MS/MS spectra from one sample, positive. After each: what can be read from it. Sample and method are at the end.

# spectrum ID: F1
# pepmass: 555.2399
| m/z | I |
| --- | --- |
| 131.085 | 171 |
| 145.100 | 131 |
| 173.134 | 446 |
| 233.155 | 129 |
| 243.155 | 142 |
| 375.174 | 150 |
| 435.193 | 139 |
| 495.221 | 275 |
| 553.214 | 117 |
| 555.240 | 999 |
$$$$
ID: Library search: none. No confident formula. Neutral losses: C2H4O2 to 495.221, C6H12O6 to 375.174. tR 5.3 min.

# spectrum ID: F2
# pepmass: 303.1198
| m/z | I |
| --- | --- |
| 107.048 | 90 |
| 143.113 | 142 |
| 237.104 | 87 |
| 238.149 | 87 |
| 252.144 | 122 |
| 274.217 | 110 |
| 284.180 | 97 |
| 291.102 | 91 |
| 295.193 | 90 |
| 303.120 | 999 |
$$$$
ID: Ion formula C15H20NaO5+; adduct and structure open. Another ion of the same compound would help confirm this. tR 5.1 min.

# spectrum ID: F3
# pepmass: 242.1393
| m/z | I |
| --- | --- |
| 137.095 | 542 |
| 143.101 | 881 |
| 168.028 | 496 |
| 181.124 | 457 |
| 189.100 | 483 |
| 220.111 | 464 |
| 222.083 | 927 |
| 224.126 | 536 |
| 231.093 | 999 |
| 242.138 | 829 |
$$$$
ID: Ion formula probably C12H20NO4+. Some main peaks are unassigned, so the spectrum may be mixed. tR 4.0 min.

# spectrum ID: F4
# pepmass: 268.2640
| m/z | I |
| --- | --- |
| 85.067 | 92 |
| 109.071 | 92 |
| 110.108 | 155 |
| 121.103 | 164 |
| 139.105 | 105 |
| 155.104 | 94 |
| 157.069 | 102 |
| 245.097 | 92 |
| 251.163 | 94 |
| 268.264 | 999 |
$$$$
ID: Ion formula probably C17H34NO+. This scan alone may not settle the call. tR 5.4 min.

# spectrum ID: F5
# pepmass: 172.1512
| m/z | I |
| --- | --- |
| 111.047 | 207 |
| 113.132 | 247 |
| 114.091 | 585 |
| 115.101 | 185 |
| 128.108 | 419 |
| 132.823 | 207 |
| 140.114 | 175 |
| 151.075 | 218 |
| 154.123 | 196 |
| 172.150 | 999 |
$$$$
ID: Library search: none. No confident formula. tR 4.8 min.

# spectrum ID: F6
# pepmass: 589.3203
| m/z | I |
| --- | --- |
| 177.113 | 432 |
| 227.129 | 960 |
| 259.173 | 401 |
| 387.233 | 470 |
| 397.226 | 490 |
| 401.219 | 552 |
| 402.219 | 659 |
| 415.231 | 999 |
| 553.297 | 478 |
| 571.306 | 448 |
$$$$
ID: Ion formula probably C29H49O12+. tR 5.2 min.
Annotated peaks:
  553.297 C29H45O10+
  415.231 C21H35O8+
  401.219 C20H33O8+
  397.226 C21H33O7+
  227.129 C12H19O4+
  177.113 C8H17O4+

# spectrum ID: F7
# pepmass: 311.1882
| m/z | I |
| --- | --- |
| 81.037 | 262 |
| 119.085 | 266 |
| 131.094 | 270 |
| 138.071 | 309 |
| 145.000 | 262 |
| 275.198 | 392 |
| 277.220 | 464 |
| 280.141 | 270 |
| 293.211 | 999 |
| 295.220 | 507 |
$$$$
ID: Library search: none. No confident formula. tR 5.7 min.

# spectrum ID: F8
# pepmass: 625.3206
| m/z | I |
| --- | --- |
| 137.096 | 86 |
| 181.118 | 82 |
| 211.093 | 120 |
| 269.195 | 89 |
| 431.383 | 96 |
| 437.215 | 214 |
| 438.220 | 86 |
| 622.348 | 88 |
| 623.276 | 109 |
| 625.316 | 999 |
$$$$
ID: Ion formula probably C30H50NaO12+. tR 5.4 min.
Annotated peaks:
  625.316 precursor
  211.093 C9H16NaO4+
  181.118 C9H18NaO2+
  137.096 C9H13O+

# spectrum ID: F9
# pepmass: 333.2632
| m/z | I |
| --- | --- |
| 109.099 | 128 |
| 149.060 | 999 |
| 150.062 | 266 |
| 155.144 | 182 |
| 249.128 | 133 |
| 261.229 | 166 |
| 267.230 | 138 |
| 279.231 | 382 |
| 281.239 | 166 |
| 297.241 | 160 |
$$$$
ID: Ion formula probably C18H37O5+. This scan alone may not settle the call. tR 5.0 min.

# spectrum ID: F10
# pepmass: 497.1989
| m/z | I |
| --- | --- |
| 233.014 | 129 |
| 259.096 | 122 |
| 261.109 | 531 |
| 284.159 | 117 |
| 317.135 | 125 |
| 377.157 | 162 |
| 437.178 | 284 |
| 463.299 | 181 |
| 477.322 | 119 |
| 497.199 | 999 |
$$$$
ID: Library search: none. No confident formula. Neutral losses: C2H4O2 to 437.178, C6H12O6 to 317.135. tR 4.4 min.

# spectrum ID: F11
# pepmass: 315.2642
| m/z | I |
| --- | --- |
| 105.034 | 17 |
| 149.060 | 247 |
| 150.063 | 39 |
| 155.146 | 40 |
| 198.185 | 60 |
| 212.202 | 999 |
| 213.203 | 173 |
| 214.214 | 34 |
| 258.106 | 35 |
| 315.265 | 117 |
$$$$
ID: [M+H]+ of C17H34N2O3; best candidate, uncertain: carboxymethyl-[3-(decanoylamino)propyl]-dimethylazanium, CCCCCCCCCC(=O)NCCC[N+](C)(C)CC(=O)O. This scan alone may not settle the call. Confidence 0.67. tR 4.1 min.
Possible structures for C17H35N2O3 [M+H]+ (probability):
  0.67 carboxymethyl-[3-(decanoylamino)propyl]-dimethylazanium, CCCCCCCCCC(=O)NCCC[N+](C)(C)CC(=O)O
  0.33 something else
Annotated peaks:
  315.265 precursor
  212.202 C13H26NO+
  198.185 C12H24NO+
  149.060 C9H9O2+

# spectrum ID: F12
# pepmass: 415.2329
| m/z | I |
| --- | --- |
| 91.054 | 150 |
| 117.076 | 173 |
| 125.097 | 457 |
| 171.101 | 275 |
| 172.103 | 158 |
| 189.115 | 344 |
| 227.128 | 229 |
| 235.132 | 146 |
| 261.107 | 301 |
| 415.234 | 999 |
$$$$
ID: Ion formula C21H35O8+; adduct and structure open. Another ion of the same compound would help confirm this. tR 4.4 min.

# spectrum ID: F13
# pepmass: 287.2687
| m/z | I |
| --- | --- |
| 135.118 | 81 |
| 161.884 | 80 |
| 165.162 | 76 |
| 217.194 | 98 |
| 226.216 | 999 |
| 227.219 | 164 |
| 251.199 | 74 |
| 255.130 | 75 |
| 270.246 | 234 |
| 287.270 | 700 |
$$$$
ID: Ion formula probably C16H35N2O2+. Confidence 0.57. tR 4.6 min.
Annotated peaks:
  287.270 precursor
  226.216 C14H28NO+
  135.118 C10H15+

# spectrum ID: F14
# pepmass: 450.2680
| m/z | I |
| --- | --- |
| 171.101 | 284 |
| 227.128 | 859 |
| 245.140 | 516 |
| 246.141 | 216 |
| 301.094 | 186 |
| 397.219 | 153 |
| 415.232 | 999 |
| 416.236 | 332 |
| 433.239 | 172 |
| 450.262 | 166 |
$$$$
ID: Ion formula probably C21H40NO9+. tR 4.4 min.
Annotated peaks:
  415.232 C21H35O8+
  397.219 C21H33O7+
  245.140 C12H21O5+
  227.128 C12H19O4+
  171.101 C9H15O3+

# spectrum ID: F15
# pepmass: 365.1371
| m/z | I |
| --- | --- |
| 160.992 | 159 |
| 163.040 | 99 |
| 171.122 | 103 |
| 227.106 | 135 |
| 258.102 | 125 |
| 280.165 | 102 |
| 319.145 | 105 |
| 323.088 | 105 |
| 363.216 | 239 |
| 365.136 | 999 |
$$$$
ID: Ion formula C20H22NaO5+; adduct and structure open. Another ion of the same compound would help confirm this. tR 4.3 min.

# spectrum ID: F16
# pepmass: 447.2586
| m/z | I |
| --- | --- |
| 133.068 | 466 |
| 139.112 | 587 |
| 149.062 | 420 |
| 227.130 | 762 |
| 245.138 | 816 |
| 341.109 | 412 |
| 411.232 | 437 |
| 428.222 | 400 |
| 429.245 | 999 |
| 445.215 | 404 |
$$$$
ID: Ion formula probably C22H39O9+. This scan alone may not settle the call. Some main peaks are unassigned, so the spectrum may be mixed. tR 4.7 min.

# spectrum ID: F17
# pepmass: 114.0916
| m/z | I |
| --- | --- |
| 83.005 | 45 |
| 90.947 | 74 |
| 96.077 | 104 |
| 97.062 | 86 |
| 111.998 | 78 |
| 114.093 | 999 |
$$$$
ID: Ion formula C6H12NO+; adduct and structure open. tR 3.8 min.

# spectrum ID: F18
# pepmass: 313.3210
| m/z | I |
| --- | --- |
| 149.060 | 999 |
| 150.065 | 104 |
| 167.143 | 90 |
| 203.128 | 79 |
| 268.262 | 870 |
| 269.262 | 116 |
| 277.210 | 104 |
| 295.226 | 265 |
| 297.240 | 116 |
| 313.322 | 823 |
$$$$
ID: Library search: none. No confident formula. Neutral losses: C2H7N to 268.262. tR 5.4 min.

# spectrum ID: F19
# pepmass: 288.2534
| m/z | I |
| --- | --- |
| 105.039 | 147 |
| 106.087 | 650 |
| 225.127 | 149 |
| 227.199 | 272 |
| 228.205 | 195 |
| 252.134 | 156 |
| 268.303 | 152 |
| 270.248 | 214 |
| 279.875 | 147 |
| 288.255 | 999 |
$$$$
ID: [M+H]+ of C16H33NO3; a weak lead is Lauryl diethanolamide, CCCCCCCCCCCC(=O)N(CCO)CCO or something close to it. Some main peaks are unassigned, so the spectrum may be mixed. tR 5.4 min.

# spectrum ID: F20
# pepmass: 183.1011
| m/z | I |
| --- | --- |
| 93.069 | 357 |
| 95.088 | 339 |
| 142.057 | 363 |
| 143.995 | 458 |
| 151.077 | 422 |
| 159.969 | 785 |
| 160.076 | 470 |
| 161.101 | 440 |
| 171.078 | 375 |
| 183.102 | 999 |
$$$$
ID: Ion formula probably C10H15O3+. Possibly formed in the source. Some main peaks are unassigned, so the spectrum may be mixed. tR 4.0 min.

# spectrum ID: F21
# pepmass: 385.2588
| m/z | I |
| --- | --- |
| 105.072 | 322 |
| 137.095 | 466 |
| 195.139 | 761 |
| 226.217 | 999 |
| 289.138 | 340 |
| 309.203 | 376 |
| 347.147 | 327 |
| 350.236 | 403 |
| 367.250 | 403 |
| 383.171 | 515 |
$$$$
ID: Ion formula probably C21H37O6+. This scan alone may not settle the call. Some main peaks are unassigned, so the spectrum may be mixed. tR 4.9 min.

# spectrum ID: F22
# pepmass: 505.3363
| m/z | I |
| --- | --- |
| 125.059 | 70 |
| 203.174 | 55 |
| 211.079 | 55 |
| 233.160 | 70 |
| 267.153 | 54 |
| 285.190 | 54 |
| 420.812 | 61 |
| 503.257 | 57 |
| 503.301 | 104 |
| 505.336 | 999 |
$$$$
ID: Ion formula probably C24H50NaO9+. Another ion of the same compound would help confirm this. tR 4.5 min.

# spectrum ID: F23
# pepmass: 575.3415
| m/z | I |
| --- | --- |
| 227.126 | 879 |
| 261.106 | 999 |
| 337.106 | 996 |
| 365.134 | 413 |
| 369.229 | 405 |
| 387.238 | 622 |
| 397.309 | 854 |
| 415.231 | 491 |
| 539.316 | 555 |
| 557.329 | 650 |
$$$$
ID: Ion formula probably C29H51O11+. This scan alone may not settle the call. tR 5.3 min.

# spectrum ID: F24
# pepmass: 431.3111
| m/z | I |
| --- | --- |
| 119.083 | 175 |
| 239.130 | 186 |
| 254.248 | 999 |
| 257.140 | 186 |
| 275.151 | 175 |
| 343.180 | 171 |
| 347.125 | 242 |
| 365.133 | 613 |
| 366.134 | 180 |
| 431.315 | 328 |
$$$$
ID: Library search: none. No confident formula. tR 5.3 min.

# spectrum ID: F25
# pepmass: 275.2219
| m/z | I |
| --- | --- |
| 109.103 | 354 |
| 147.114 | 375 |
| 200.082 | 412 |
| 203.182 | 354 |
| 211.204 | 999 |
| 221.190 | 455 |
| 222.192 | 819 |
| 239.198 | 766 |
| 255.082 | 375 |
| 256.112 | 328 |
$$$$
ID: Ion formula probably C15H31O4+. Some main peaks are unassigned, so the spectrum may be mixed. tR 5.1 min.

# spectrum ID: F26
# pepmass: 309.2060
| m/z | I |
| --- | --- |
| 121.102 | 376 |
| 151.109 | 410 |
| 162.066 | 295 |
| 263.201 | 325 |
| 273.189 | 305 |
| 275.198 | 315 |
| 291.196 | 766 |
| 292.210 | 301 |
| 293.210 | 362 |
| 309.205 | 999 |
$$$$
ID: Ion formula probably C18H29O4+. Some main peaks are unassigned, so the spectrum may be mixed. tR 4.9 min.

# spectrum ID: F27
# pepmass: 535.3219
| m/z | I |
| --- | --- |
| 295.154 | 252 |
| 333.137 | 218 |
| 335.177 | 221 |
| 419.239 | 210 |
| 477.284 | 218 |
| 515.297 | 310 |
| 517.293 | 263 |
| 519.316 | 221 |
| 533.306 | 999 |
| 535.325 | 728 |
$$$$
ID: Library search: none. No confident formula. tR 4.8 min.

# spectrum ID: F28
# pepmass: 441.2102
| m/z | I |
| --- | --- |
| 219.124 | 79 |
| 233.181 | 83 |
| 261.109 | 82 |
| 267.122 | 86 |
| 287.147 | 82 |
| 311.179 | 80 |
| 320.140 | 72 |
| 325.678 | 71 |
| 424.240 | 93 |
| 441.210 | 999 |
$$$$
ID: Ion formula probably C20H34NaO9+. Another ion of the same compound would help confirm this. tR 4.2 min.

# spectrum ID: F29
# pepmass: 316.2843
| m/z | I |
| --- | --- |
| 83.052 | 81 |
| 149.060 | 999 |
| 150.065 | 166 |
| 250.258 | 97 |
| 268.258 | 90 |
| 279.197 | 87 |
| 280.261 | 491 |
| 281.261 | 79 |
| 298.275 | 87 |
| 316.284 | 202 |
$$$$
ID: Ion formula probably C18H38NO3+. tR 5.0 min.

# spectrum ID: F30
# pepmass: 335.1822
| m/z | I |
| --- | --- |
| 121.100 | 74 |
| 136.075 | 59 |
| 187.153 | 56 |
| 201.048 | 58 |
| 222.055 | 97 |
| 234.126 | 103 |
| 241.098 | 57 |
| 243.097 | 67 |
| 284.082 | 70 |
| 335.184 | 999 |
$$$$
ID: Ion formula probably C17H28NaO5+. Another ion of the same compound would help confirm this. tR 3.9 min.

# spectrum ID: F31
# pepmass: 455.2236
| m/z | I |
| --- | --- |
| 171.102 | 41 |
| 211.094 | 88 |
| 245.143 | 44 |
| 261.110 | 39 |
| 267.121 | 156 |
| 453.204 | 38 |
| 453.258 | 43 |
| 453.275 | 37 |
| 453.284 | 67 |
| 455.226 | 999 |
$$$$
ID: Ion formula probably C21H36NaO9+. Another ion of the same compound would help confirm this. tR 4.4 min.

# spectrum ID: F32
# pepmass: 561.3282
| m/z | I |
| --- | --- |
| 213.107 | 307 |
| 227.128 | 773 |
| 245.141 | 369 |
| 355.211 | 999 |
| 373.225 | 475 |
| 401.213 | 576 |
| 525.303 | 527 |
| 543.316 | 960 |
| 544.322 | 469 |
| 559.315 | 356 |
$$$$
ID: Ion formula C28H49O11+; adduct and structure open. This scan alone may not settle the call. tR 5.1 min.

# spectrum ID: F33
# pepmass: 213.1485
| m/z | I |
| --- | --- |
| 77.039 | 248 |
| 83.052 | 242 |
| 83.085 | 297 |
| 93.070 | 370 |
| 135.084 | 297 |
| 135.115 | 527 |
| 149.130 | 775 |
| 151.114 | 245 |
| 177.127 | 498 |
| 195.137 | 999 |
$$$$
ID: Ion formula C12H21O3+; adduct and structure open. Some main peaks are unassigned, so the spectrum may be mixed. tR 4.3 min.

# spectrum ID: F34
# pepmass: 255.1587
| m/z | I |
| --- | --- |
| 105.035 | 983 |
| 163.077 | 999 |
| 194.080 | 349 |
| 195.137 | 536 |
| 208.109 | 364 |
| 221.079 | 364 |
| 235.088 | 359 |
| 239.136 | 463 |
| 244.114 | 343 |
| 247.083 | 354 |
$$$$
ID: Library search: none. No confident formula. Neutral losses: C2H4O2 to 195.137. tR 4.6 min.

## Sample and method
Organism: Homo sapiens
Acquired on: maXis (Bruker Daltonics maXis series)
Preparation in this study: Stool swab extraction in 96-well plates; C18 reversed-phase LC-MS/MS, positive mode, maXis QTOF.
Sample metadata: material: human stool
Data set: High/Low Biomass Swab/Extraction Study - C18-LC-MS/MS - Positive polarity
